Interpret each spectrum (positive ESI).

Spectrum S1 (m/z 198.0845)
    [60.081]=246 C3H10N+
    [68.049]=87 C4H6N+
    [94.098]=28
    [95.060]=1000 C5H7N2+
    [154.133]=154
Interpretation: [M+Na]+ of C6H13N3O3, probably Citrulline, NC(=O)NCCCC(N)C(=O)O. Class: Carboxylic acids and derivatives. This ion alone may not settle the call. (p = 0.89) The spectrum may be mixed. RT = 10.9 min Collision energy 50.

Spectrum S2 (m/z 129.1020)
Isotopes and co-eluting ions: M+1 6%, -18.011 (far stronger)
    [79.050]=79
    [79.063]=91
    [83.061]=125 C4H7N2+
    [112.099]=442
    [129.102]=1000 C6H13N2O+ precursor
Interpretation: Ion C6H13N2O+, likely [M+H]+ of C6H12N2O; structure open. (p = 0.72). RT = 10.9 min Collision energy 50.
Candidates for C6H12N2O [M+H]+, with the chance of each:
- N-(3,4,5,6-tetrahydro-2H-azepin-7-yl)hydroxylamine, ONC1=NCCCCC1 (0.30)
- (1,5-dimethyl-4,5-dihydroimidazol-2-yl)methanol, CC1CN=C(CO)N1C (0.06)
- not listed (0.64)

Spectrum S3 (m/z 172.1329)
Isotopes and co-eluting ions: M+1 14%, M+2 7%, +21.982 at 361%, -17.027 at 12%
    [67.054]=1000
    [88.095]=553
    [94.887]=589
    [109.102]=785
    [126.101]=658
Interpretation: Composition C9H18NO2+; not identified further. Much of the strong signal is not assigned to this ion. RT = 10.9 min Collision energy 50.

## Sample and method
Organism: Homo sapiens (uninfected)
MS platform: Thermo Orbitrap Exploris 240
Sample metadata: health: uninfected; treatment: vehicle (DMSO); material: red blood cells; time: 8 h; chromatography: HILIC; Atlantis Premier BEH Z-HILIC (100 x 2.1mm, 1.7um)
Title: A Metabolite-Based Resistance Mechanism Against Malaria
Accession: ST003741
